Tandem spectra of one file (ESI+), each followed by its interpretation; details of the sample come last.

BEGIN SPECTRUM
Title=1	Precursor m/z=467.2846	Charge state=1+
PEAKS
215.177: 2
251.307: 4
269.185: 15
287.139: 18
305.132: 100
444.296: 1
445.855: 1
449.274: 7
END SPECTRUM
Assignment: Composition C22H43O10+; not identified further. This scan alone may not settle the call. Much of the strong signal is not assigned to this ion. RT = 44.2 min CE 35.

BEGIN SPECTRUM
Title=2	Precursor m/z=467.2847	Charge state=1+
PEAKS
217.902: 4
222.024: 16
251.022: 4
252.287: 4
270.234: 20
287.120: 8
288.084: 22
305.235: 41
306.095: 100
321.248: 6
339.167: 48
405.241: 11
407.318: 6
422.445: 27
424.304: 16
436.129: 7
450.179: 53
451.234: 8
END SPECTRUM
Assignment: Composition C22H43O10+; not identified further. This scan alone may not settle the call. Much of the strong signal is not assigned to this ion. RT = 44.3 min CE 35.

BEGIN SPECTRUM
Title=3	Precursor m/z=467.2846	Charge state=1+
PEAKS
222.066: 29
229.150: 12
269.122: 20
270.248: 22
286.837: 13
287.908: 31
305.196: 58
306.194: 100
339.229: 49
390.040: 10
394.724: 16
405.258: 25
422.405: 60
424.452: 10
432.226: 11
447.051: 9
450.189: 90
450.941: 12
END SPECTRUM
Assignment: Composition C22H43O10+; not identified further. This scan alone may not settle the call. Much of the strong signal is not assigned to this ion. RT = 44.3 min CE 35.

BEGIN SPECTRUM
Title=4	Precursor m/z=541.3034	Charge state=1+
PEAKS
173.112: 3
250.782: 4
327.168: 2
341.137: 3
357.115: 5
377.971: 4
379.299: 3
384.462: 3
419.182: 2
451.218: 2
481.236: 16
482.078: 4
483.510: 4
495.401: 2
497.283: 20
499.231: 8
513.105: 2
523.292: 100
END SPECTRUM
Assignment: Neutral losses: H2O to 523.292. Formula candidates: C32H42N2NaO4+ 0.11; C28H46ClN2O6+ 0.09. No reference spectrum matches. RT = 44.4 min CE 35.

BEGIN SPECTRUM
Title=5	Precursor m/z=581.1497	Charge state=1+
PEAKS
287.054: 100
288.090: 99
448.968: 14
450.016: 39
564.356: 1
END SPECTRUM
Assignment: [M]+ of C26H29O15; probably Cyanidine-3-O-sambubioside, OCC1OC(Oc2cc3c(O)cc(O)cc3[o+]c2-c2ccc(O)c(O)c2)C(OC2OCC(O)C(O)C2O)C(O)C1O or a near isomer. Much of the strong signal is not assigned to this ion. RT = 44.4 min CE 35.

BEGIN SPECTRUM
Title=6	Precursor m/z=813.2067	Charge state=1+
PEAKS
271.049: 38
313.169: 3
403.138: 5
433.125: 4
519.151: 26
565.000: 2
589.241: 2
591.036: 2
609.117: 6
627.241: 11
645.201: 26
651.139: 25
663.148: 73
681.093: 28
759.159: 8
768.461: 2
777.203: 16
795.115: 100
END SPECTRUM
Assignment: Composition C35H41O22+; not identified further. This scan alone may not settle the call. Much of the strong signal is not assigned to this ion. RT = 44.4 min CE 35.

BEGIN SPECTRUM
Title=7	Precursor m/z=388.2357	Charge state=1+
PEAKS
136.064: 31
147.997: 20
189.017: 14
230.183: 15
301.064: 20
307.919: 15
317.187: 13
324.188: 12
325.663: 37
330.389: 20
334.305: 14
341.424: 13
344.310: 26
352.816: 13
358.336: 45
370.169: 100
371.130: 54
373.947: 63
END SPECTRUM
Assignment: Formula: undetermined. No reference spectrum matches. RT = 44.4 min CE 35.

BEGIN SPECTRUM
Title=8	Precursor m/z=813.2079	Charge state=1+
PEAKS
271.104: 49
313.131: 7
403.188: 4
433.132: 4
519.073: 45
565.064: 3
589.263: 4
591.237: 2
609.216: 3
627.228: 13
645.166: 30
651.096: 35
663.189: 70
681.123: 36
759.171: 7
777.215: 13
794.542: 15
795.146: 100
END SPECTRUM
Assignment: Composition C35H41O22+; not identified further. This scan alone may not settle the call. RT = 44.4 min CE 35.

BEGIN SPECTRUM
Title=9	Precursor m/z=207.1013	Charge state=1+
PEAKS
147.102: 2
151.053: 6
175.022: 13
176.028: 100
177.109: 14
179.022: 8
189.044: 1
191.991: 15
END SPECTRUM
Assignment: Tentative composition C12H15O3+. This scan alone may not settle the call. Much of the strong signal is not assigned to this ion. RT = 44.5 min CE 35.

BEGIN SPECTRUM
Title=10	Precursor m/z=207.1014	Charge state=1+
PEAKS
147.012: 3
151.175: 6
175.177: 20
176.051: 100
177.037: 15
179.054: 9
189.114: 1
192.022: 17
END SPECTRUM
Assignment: Tentative composition C12H15O3+. This scan alone may not settle the call. Much of the strong signal is not assigned to this ion. RT = 44.5 min CE 35.

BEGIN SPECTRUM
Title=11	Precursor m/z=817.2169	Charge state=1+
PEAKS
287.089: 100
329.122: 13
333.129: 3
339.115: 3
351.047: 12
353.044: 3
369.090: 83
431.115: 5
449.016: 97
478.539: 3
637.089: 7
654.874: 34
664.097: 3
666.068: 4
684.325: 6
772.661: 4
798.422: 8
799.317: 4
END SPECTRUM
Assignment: Tentative composition C38H41O20+. RT = 44.7 min CE 35.
Fragment ions: 329.122 C15H21O8+

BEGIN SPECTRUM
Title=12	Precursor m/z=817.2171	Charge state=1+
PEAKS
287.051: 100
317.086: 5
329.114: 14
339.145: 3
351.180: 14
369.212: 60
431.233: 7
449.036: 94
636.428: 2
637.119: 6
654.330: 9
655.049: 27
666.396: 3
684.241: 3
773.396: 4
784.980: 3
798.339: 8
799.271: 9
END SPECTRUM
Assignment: Tentative composition C38H41O20+. RT = 44.8 min CE 35.

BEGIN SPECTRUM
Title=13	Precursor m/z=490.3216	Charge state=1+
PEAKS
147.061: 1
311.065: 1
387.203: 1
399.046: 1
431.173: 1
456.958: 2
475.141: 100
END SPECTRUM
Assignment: Tentative composition C21H48NO11+. This ion alone may not settle the call. Much of the strong signal is not assigned to this ion. RT = 44.8 min CE 35.

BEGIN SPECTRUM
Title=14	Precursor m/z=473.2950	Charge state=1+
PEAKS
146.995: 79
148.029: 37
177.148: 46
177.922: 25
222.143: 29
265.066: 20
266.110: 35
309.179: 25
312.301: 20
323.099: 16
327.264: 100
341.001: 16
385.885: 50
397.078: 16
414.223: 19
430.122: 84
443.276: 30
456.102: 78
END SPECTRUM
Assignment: Tentative composition C21H45O11+. This scan alone may not settle the call. Much of the strong signal is not assigned to this ion. RT = 44.9 min CE 35.

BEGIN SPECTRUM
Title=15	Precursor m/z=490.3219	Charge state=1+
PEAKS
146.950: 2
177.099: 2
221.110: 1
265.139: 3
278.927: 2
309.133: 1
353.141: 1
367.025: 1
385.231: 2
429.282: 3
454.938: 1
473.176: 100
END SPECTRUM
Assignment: Tentative composition C21H48NO11+. This ion alone may not settle the call. Much of the strong signal is not assigned to this ion. RT = 45.0 min CE 35.

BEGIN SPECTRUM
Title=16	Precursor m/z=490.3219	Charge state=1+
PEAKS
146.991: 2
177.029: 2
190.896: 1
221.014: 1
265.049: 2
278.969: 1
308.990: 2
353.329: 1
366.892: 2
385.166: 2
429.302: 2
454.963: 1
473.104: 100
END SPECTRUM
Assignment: Tentative composition C21H48NO11+. This ion alone may not settle the call. Much of the strong signal is not assigned to this ion. RT = 45.0 min CE 35.

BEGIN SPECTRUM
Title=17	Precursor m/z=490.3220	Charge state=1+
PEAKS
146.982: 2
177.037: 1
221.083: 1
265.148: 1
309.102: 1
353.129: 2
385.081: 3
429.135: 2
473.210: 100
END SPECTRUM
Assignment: Tentative composition C21H48NO11+. This ion alone may not settle the call. Much of the strong signal is not assigned to this ion. RT = 45.0 min CE 35.

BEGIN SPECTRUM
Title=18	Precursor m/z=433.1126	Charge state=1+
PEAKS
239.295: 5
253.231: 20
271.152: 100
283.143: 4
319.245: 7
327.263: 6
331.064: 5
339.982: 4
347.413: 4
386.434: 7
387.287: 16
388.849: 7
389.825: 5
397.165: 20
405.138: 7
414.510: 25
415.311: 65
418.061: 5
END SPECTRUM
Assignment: Tentative composition C21H21O10+. This scan alone may not settle the call. Much of the strong signal is not assigned to this ion. RT = 45.1 min CE 35.

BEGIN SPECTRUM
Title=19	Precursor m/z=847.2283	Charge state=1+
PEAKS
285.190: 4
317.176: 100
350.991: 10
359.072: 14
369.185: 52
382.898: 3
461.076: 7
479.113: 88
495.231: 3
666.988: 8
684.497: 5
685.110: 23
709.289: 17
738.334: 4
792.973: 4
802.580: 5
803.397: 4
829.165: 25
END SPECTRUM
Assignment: Tentative composition C39H43O21+. RT = 45.1 min CE 35.

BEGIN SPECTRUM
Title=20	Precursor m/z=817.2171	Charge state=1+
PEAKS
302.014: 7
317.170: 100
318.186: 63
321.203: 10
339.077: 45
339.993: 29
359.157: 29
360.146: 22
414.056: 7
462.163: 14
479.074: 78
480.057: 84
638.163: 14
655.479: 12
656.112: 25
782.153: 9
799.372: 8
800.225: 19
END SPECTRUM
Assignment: Tentative composition C38H41O20+. This scan alone may not settle the call. Much of the strong signal is not assigned to this ion. RT = 45.2 min CE 35.

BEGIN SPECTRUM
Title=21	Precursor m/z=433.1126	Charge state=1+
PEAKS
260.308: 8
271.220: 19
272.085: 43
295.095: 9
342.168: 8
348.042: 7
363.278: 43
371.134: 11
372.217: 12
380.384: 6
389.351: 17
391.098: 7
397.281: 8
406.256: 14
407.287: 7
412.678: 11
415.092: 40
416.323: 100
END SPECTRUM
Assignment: Tentative composition C21H21O10+. Much of the strong signal is not assigned to this ion. RT = 45.2 min CE 35.

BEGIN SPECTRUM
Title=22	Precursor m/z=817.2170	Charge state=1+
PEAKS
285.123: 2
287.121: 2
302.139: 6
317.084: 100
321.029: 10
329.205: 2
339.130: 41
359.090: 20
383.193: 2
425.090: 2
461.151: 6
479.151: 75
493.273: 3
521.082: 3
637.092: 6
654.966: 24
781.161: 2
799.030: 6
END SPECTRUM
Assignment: Tentative composition C38H41O20+. This scan alone may not settle the call. RT = 45.2 min CE 35.

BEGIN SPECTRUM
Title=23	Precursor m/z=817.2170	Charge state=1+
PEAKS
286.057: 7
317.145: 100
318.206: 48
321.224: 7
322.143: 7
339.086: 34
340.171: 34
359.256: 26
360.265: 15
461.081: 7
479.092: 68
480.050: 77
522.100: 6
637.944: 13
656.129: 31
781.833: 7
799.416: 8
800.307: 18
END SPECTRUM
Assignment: Tentative composition C38H41O20+. This scan alone may not settle the call. RT = 45.2 min CE 35.

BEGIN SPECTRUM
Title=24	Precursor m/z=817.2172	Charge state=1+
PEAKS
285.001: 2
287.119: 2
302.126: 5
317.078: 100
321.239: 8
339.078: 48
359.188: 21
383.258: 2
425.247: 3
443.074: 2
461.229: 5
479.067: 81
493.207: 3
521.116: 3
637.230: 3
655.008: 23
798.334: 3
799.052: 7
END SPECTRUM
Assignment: Tentative composition C38H41O20+. This scan alone may not settle the call. RT = 45.2 min CE 35.

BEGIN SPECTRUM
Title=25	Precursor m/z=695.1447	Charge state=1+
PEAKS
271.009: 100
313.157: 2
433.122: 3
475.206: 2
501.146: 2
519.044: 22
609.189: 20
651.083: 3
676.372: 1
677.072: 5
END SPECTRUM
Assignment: C30H31O19+; most likely C30H30O19 as [M+H]+. No structure assigned. This scan alone may not settle the call. RT = 45.2 min CE 35.
Fragment ions: 271.009 C10H7O9+
Ranked candidates for C30H30O19 [M+H]+: Apigenin 7-glucuronide-4'-(6''-malonylglucoside), O=C(O)CC(=O)OCC1OC(Oc2ccc(-c3cc(=O)c4c(O)cc(OC5OC(C(=O)O)C(O)C(O)C5O)cc4o3)cc2)C(O)C(O)C1O 11%; not listed 89%

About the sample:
Listed for the study as a whole: Petroselinum crispum, blank sample
Mass spectrometer: LTQ-FT (Thermo Fisher Scientific)
Sample: tissue: shoot; organism: Petroselinum crispum; cultivar: Paramount; treatment: greenhouse grown
Dataset: LC-MS analysis of parsley
